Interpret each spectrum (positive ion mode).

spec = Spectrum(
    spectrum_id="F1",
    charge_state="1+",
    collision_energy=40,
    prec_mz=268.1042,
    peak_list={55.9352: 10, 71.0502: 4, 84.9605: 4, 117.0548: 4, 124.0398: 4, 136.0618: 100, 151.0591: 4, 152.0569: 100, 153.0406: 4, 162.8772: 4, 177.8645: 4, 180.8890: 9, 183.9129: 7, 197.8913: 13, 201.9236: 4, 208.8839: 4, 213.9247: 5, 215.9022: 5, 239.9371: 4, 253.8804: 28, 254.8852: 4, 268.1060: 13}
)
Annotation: Tentatively Adenosine, Nc1ncnc2c1ncn2C1OC(CO)C(O)C1O or a related isomer (C10H13N5O4, [M+H]+). Class: Purine nucleosides. Confidence 0.58. Elutes at 264 s.
Structure candidates for C10H13N5O4 [M+H]+, most likely first: Adenosine, Nc1ncnc2c1ncn2C1OC(CO)C(O)C1O, p=0.35; 2-(6-aminopurin-9-yl)oxane-3,4,5-triol, Nc1ncnc2c1ncn2C1OCC(O)C(O)C1O, p=0.03; something else, p=0.62
Fragment ions: m/z 268.1060 precursor; m/z 153.0406 C5H5N4O2+; m/z 152.0569 C5H6N5O+; m/z 136.0618 C5H6N5+

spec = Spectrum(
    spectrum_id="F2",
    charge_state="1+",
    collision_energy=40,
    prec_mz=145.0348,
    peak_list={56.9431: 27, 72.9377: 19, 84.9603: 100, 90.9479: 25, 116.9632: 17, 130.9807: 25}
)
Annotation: Likely inorganic or metal-containing ion. Confidence 0.80. The spectrum may be mixed. Elutes at 264 s.

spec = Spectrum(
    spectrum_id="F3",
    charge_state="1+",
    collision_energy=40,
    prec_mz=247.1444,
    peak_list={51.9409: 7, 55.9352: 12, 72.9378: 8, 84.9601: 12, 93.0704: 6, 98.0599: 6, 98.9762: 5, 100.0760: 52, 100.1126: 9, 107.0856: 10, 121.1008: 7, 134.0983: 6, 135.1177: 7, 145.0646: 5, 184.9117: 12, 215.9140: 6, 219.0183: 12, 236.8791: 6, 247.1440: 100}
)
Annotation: Ranked ion formulas (unconfirmed): C14H19N2O2+ (score 0.53, explains 47%). If right, neutral C14H18N2O2, [M+H]+. Assuming C14H19N2O2+: assigned ions: 145.0646 C10H9O+, 135.1177 C10H15+, 121.1008 C9H13+, 107.0856 C8H11+, 100.1126 C6H14N+, 100.0760 C5H10NO+, 98.0599 C5H8NO+, 93.0704 C7H9+. The spectrum may be mixed. Elutes at 264 s.

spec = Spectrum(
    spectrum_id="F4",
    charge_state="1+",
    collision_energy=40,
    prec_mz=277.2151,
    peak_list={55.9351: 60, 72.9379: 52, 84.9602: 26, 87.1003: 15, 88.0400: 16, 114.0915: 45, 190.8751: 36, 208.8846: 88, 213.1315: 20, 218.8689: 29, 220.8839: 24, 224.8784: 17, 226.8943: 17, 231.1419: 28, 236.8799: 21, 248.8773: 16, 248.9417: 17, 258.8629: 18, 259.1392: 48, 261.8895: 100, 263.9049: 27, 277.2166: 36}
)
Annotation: Likely inorganic or metal-containing ion. Confidence 0.80. The spectrum may be mixed. Elutes at 264 s.

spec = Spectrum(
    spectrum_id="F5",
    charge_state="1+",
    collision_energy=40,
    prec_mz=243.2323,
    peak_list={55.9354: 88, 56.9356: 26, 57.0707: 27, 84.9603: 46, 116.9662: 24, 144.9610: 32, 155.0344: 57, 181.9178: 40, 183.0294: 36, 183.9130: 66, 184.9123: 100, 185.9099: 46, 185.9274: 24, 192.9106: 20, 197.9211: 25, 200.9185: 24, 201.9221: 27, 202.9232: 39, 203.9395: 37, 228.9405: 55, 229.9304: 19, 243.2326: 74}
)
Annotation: Likely inorganic or metal-containing ion. Confidence 0.80. The spectrum may be mixed. Elutes at 264 s.

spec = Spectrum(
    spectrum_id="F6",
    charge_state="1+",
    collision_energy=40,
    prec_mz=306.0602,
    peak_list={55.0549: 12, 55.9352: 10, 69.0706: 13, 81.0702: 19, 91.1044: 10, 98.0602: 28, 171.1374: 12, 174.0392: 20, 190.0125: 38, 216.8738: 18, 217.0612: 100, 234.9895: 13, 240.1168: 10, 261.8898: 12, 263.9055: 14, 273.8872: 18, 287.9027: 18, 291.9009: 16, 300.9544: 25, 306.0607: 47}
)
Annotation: Tentatively Adenosine, Nc1ncnc2c1ncn2C1OC(CO)C(O)C1O or a related isomer (C10H13N5O4, [M+K]+). Another ion of the same compound would help confirm this. Confidence 0.54. The spectrum may be mixed. Elutes at 264 s.
Fragment ions: m/z 306.0607 precursor; m/z 217.0612 C9H12KN3O+•; m/z 190.0125 C5H5KN5O+; m/z 98.0602 C5H8NO+; m/z 81.0702 C6H9+; m/z 69.0706 C5H9+; m/z 55.0549 C4H7+

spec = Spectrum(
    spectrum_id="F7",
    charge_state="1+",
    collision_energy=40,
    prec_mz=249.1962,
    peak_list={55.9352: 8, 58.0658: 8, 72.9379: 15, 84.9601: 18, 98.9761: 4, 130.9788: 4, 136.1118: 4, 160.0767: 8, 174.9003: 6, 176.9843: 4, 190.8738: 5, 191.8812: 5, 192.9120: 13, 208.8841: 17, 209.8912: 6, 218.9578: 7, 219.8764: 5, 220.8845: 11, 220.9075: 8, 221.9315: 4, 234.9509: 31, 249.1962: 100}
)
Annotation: Likely inorganic or metal-containing ion. Confidence 0.80. The spectrum may be mixed. Elutes at 265 s.

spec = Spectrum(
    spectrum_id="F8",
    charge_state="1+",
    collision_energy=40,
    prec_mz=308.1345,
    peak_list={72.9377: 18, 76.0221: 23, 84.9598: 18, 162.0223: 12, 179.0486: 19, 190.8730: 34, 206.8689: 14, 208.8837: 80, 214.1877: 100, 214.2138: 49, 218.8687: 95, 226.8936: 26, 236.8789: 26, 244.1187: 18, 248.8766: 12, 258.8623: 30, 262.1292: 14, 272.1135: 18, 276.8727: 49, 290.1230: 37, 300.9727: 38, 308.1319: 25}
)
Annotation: Ion formula C12H22NO8+; adduct and structure open. This scan alone may not settle the call. Much of the strong signal is not assigned to this ion. Elutes at 265 s.

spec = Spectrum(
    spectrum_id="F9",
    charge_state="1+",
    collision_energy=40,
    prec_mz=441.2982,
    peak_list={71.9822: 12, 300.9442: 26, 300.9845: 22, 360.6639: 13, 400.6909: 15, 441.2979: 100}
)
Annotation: Tentative composition C26H42NaO4+. Another ion of the same compound would help confirm this. Elutes at 265 s.

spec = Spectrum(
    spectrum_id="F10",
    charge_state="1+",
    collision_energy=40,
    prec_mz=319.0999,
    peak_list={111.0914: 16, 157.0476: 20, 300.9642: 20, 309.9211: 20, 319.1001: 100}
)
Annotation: Ion formula C11H20NaO9+; adduct and structure open. This scan alone may not settle the call. The spectrum may be mixed. Elutes at 265 s.

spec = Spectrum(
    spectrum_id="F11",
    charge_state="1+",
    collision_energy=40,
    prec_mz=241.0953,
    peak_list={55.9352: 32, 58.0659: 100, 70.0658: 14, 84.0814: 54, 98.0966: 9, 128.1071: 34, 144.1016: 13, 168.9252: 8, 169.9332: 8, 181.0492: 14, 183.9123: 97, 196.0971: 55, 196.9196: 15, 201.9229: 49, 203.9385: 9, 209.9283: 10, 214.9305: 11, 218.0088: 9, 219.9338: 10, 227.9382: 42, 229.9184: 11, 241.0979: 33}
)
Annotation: Small ions: 98.0966 C6H12N+, 84.0814 C5H10N+, 70.0658 C4H8N+, 58.0659 C3H8N+. The spectrum may be mixed. Elutes at 265 s.

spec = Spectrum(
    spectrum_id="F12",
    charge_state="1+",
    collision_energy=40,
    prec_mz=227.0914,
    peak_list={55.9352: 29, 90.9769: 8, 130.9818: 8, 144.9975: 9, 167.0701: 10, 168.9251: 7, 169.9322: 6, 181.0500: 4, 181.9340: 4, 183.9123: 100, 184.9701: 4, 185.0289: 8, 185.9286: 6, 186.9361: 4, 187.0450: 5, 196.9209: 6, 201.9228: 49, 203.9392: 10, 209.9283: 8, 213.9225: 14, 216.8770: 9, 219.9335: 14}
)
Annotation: Tentative composition C11H15O5+. Another ion of the same compound would help confirm this. Much of the strong signal is not assigned to this ion. The spectrum may be mixed. Elutes at 265 s.

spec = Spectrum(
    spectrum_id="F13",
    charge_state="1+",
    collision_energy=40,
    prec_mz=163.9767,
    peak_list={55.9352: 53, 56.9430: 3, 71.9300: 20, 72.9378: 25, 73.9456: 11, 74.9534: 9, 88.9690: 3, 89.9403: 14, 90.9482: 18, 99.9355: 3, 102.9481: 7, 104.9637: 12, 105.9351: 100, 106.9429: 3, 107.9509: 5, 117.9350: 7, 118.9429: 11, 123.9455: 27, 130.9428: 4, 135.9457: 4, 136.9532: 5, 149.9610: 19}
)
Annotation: Likely inorganic or metal-containing ion. Confidence 0.80. Elutes at 265 s.

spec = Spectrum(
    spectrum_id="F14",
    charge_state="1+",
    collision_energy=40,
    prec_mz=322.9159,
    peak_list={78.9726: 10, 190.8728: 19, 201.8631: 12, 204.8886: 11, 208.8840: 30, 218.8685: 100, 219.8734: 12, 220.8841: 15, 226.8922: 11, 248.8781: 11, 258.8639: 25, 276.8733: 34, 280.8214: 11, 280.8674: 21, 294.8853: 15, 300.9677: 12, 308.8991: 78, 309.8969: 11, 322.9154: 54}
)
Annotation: Likely inorganic or metal-containing ion. Confidence 0.80. Elutes at 266 s.

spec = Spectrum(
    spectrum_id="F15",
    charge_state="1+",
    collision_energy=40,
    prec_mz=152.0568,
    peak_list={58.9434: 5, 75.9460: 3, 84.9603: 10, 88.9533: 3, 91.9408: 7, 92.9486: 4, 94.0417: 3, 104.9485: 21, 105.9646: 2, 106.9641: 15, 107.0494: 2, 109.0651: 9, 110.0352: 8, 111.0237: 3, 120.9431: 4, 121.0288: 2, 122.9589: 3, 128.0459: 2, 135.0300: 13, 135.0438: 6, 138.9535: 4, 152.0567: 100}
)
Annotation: Ion formula C5H6N5O+; adduct and structure open. Elutes at 266 s.

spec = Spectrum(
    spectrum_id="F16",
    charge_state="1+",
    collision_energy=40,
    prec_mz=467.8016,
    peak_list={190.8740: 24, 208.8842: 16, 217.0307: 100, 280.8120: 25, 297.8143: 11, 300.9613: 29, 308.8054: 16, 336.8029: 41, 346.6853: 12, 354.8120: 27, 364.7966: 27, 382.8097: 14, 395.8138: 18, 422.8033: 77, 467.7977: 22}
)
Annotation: Likely inorganic or metal-containing ion. Confidence 0.80. Elutes at 266 s.

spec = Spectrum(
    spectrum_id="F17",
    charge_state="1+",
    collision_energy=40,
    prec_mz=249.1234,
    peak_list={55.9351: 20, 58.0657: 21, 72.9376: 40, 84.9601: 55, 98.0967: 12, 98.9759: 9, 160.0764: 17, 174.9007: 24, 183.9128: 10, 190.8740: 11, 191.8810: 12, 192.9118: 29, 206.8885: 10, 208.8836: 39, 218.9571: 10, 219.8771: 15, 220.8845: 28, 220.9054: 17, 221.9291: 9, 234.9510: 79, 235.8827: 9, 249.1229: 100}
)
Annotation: Likely inorganic or metal-containing ion. Confidence 0.80. The spectrum may be mixed. Elutes at 266 s.

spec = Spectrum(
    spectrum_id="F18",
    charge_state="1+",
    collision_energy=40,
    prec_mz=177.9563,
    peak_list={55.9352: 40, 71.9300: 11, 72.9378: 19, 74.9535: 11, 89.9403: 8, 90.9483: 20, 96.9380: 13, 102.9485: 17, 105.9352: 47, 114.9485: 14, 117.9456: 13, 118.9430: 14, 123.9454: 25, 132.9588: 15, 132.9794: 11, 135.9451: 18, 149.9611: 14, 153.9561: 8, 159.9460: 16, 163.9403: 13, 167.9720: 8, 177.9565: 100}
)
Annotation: Likely inorganic or metal-containing ion. Confidence 0.80. Elutes at 266 s.

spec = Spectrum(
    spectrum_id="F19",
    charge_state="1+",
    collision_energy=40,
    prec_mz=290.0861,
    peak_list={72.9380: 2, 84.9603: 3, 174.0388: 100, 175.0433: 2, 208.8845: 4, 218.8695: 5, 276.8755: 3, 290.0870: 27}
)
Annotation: Tentatively Adenosine, Nc1ncnc2c1ncn2C1OC(CO)C(O)C1O or a related isomer (C10H13N5O4, [M+Na]+). Another ion of the same compound would help confirm this. Confidence 0.55. Elutes at 266 s.
Fragment ions: m/z 290.0870 precursor; m/z 174.0388 C5H5N5NaO+

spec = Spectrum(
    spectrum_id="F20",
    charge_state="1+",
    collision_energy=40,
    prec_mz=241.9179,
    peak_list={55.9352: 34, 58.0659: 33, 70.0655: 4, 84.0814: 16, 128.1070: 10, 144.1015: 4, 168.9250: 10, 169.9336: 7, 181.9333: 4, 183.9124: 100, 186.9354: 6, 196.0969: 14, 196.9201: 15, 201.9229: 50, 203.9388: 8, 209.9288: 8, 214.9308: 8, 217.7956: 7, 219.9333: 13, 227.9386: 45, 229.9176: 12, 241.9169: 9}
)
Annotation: Reads as iron adduct ion (FeC3H6O7S+). Confidence 0.87. The spectrum may be mixed. Elutes at 266 s.

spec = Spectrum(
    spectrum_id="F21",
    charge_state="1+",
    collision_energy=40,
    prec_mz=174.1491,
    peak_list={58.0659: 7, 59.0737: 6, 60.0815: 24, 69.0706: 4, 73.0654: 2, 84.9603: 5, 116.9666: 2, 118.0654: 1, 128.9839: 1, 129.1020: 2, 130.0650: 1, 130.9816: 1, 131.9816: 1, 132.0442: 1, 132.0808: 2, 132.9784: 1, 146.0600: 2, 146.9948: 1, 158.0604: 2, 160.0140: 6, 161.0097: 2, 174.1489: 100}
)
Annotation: Ion C9H20NO2+, likely [M+H]+ of C9H19NO2; structure open. Confidence 0.70. Elutes at 267 s.
Fragment ions: m/z 174.1489 precursor; m/z 73.0654 C4H9O+; m/z 69.0706 C5H9+; m/z 60.0815 C3H10N+; m/z 58.0659 C3H8N+

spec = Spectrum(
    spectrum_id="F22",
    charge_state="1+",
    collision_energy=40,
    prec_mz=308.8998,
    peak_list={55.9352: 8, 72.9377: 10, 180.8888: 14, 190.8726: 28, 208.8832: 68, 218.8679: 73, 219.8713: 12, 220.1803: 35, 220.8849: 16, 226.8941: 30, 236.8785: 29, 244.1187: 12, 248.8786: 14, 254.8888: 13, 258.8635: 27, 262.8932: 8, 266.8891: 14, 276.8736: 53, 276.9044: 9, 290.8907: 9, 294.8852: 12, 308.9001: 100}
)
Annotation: Likely inorganic or metal-containing ion. Confidence 0.80. Elutes at 267 s.

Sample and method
Organism: Triticum aestivum
Acquired on: Thermo Q Exactive HF-X Orbitrap
Method: positive polarity, C18
Material: grain
Strain: Zhoumai 22
Extract: 80% methanol
This injection: chromatography: Reversed phase; Thermo Hypersil GOLD C18 (100 x 2.1mm, 1.9um); cultivar: ZM22
Title: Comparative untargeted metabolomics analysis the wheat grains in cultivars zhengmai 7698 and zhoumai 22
